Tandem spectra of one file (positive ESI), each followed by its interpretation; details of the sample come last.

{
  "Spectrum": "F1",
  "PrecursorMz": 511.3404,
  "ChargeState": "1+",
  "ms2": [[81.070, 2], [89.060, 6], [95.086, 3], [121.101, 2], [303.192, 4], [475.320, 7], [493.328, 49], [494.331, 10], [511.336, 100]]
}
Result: Low-mass fragments fit 95.086 C7H11+, 89.060 C4H9O2+. tR 482 s.

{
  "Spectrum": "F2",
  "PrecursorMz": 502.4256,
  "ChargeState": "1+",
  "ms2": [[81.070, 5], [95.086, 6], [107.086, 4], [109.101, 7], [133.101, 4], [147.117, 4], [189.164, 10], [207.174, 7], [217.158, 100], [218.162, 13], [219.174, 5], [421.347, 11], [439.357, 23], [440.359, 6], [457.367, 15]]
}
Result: Low-mass fragments fit 109.101 C8H13+, 95.086 C7H11+, 81.070 C6H9+. tR 504 s.

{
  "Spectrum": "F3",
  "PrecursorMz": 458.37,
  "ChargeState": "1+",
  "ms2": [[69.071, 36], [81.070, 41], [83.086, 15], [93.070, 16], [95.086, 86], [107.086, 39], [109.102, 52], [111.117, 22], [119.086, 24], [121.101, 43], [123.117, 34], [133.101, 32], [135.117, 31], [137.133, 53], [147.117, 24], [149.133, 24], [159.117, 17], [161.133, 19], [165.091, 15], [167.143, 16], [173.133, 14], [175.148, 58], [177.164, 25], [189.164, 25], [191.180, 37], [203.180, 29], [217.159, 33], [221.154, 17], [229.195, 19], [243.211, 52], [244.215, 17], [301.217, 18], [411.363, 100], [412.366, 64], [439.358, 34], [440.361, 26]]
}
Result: Low-mass fragments fit 173.133 C13H17+, 167.143 C11H19O+, 161.133 C12H17+, 149.133 C11H17+, 137.133 C10H17+, 123.117 C9H15+, 119.086 C9H11+, 111.117 C8H15+, 109.102 C8H13+, 107.086 C8H11+, 95.086 C7H11+, 93.070 C7H9+, 83.086 C6H11+, 81.070 C6H9+, 69.071 C5H9+. tR 496 s.

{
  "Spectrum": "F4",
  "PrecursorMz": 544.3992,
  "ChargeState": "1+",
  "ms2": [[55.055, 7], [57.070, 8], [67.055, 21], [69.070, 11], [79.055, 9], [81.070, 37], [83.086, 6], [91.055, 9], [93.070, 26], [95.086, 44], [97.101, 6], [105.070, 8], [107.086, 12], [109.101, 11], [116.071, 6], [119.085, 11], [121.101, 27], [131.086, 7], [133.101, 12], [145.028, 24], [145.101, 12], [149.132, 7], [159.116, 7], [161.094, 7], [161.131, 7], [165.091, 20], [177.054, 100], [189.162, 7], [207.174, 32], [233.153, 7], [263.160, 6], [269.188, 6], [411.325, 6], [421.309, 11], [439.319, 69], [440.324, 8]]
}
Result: Low-mass fragments fit 131.086 C10H11+, 119.085 C9H11+, 116.071 C5H10NO2+, 109.101 C8H13+, 107.086 C8H11+, 105.070 C8H9+, 97.101 C7H13+, 95.086 C7H11+, 93.070 C7H9+, 91.055 C7H7+, 83.086 C6H11+, 81.070 C6H9+, 79.055 C6H7+, 69.070 C5H9+, 67.055 C5H7+, 57.070 C4H9+, 55.055 C4H7+. tR 488 s.

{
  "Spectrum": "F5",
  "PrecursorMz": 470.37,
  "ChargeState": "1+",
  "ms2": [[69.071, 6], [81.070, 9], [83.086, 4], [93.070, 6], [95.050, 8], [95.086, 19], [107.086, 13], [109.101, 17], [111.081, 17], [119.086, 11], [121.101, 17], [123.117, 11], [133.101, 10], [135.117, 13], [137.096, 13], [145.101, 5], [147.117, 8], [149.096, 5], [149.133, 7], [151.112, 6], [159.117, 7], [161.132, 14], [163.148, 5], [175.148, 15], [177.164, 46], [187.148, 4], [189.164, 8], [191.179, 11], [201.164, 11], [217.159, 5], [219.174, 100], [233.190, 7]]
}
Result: Composition C31H49O3+; not identified further. What was isolated is the M+1 isotope of that ion. (p = 0.90). tR 493 s.

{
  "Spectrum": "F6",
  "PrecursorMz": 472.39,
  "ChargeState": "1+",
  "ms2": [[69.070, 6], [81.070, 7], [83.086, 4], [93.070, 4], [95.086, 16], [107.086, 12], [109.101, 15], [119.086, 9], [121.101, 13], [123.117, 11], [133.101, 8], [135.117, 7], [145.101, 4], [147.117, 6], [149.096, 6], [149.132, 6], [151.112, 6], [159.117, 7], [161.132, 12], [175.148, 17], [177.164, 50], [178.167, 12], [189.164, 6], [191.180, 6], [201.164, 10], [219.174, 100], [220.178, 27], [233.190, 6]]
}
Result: Low-mass fragments fit 161.132 C12H17+, 151.112 C10H15O+, 149.132 C11H17+, 149.096 C10H13O+, 123.117 C9H15+, 119.086 C9H11+, 109.101 C8H13+, 107.086 C8H11+, 95.086 C7H11+, 81.070 C6H9+, 69.070 C5H9+. tR 493 s.

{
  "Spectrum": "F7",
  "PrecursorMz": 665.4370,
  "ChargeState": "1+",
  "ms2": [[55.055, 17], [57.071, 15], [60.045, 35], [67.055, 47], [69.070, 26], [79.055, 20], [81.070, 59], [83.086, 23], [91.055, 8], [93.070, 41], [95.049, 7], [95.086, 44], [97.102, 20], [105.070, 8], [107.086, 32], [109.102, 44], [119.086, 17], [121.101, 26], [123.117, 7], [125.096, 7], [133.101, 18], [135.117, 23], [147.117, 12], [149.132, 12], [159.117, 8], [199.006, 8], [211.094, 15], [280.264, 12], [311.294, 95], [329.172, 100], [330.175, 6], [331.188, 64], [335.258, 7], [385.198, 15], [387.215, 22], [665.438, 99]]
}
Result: Low-mass fragments fit 149.132 C11H17+, 125.096 C8H13O+, 123.117 C9H15+, 119.086 C9H11+, 109.102 C8H13+, 107.086 C8H11+, 105.070 C8H9+, 97.102 C7H13+, 95.086 C7H11+, 95.049 C6H7O+, 93.070 C7H9+, 91.055 C7H7+, 83.086 C6H11+, 81.070 C6H9+, 79.055 C6H7+, 69.070 C5H9+, 67.055 C5H7+, 60.045 C2H6NO+, 57.071 C4H9+, 55.055 C4H7+. tR 497 s.

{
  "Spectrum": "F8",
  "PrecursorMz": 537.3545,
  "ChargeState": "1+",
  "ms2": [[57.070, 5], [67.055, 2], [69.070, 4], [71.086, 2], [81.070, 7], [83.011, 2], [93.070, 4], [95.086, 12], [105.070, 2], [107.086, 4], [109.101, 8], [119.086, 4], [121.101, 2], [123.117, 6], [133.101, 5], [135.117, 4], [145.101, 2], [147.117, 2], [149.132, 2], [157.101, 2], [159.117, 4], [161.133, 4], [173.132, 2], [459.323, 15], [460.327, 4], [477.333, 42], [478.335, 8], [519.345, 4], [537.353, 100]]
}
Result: Low-mass fragments fit 161.133 C12H17+, 123.117 C9H15+, 119.086 C9H11+, 109.101 C8H13+, 107.086 C8H11+, 105.070 C8H9+, 95.086 C7H11+, 93.070 C7H9+, 81.070 C6H9+, 69.070 C5H9+, 57.070 C4H9+. tR 489 s.

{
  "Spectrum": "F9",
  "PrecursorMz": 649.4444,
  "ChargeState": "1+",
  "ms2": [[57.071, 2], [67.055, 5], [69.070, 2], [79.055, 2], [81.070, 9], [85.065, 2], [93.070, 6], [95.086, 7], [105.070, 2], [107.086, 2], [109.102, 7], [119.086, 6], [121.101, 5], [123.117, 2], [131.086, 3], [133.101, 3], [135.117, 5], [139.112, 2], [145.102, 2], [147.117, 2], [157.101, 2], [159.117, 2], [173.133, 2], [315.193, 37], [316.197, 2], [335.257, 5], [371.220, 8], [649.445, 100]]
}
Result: Low-mass fragments fit 131.086 C10H11+, 123.117 C9H15+, 119.086 C9H11+, 109.102 C8H13+, 107.086 C8H11+, 105.070 C8H9+, 95.086 C7H11+, 93.070 C7H9+, 81.070 C6H9+, 79.055 C6H7+, 69.070 C5H9+, 67.055 C5H7+, 57.071 C4H9+. tR 507 s.

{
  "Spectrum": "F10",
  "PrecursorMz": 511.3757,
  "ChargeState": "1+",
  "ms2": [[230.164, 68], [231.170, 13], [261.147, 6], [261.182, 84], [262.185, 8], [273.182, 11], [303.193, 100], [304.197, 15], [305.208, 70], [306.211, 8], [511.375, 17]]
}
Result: No confident match or formula. tR 499 s.

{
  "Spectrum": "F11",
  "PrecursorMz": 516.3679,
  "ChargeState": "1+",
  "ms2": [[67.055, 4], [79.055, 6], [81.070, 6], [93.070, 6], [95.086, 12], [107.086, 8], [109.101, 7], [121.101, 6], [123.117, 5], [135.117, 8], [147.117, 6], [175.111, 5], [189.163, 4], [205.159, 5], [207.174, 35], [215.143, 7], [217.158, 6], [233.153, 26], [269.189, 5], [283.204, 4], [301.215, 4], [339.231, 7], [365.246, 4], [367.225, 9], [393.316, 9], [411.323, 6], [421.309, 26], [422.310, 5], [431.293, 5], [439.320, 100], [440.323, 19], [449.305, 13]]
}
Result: Low-mass fragments fit 109.101 C8H13+, 107.086 C8H11+, 95.086 C7H11+, 93.070 C7H9+, 81.070 C6H9+, 79.055 C6H7+. tR 488 s.

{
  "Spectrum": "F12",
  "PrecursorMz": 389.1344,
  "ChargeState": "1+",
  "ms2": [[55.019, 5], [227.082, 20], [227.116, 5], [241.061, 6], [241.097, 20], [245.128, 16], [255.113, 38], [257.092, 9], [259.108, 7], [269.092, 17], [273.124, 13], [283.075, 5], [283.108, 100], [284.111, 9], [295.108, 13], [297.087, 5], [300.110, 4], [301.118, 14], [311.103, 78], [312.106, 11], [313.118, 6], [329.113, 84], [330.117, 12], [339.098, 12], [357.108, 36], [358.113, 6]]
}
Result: Low-mass fragments fit 55.019 C3H3O+. tR 510 s.

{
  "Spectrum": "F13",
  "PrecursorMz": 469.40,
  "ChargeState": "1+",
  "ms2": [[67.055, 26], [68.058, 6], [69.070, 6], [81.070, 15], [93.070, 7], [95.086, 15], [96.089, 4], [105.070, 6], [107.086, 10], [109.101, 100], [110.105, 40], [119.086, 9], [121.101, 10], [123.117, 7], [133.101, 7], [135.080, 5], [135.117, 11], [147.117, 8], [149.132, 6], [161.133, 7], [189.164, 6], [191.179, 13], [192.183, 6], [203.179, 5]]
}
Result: Low-mass fragments fit 161.133 C12H17+, 149.132 C11H17+, 135.080 C9H11O+, 123.117 C9H15+, 119.086 C9H11+, 109.101 C8H13+, 107.086 C8H11+, 105.070 C8H9+, 95.086 C7H11+, 93.070 C7H9+, 81.070 C6H9+, 69.070 C5H9+, 67.055 C5H7+. tR 496 s.

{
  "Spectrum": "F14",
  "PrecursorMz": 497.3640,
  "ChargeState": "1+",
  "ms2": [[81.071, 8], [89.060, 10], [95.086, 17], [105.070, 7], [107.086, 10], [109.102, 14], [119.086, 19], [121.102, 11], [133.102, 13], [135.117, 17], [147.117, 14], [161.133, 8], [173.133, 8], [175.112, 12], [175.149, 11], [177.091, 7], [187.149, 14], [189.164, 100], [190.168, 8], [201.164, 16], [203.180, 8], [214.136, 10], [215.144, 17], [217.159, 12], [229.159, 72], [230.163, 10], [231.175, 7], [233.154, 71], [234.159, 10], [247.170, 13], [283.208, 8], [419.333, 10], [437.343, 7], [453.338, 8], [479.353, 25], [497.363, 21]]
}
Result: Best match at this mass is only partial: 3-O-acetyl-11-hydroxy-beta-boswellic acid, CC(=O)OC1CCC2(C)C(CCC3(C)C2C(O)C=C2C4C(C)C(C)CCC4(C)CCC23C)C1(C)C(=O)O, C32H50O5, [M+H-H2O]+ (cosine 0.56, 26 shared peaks). Low-mass fragments fit 173.133 C13H17+, 161.133 C12H17+, 119.086 C9H11+, 109.102 C8H13+, 107.086 C8H11+, 105.070 C8H9+, 95.086 C7H11+, 89.060 C4H9O2+, 81.071 C6H9+. tR 509 s.

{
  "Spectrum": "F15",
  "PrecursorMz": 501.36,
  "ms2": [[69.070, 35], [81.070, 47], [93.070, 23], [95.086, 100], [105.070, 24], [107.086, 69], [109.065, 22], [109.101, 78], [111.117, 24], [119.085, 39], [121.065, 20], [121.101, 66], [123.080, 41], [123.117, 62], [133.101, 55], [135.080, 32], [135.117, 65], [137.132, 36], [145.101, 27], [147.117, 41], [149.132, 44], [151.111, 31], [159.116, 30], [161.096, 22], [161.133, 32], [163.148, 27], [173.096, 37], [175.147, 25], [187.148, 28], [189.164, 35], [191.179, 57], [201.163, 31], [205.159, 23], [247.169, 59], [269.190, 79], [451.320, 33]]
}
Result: Low-mass fragments fit 163.148 C12H19+, 161.133 C12H17+, 137.132 C10H17+, 123.117 C9H15+, 121.065 C8H9O+, 119.085 C9H11+, 111.117 C8H15+, 109.101 C8H13+, 109.065 C7H9O+, 107.086 C8H11+, 105.070 C8H9+, 95.086 C7H11+, 93.070 C7H9+, 81.070 C6H9+, 69.070 C5H9+. tR 488 s.

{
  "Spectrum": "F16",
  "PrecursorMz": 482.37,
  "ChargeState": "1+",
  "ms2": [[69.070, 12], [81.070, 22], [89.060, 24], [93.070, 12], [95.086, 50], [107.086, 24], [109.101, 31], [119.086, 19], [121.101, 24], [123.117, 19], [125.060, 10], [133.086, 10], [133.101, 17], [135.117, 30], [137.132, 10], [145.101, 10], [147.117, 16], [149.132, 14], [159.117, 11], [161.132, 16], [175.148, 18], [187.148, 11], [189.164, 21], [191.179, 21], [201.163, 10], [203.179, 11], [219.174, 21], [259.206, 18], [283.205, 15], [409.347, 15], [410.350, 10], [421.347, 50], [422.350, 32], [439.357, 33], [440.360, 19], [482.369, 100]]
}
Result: Tentative composition C32H49O3+. What was isolated is the M+1 isotope of that ion. (p = 0.73). tR 481 s.

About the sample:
Species: Euphorbiaceae
Instrument: Q-Exactive Plus
Preparation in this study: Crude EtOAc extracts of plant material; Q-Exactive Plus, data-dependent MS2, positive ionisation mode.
Material: plant crude extract
Setting: New Caledonia
Extract: ethyl acetate
Method: Q-Exactive Plus, ddMS2, positive mode
Study: New Caledonian Euphorbiaceae part1
Repository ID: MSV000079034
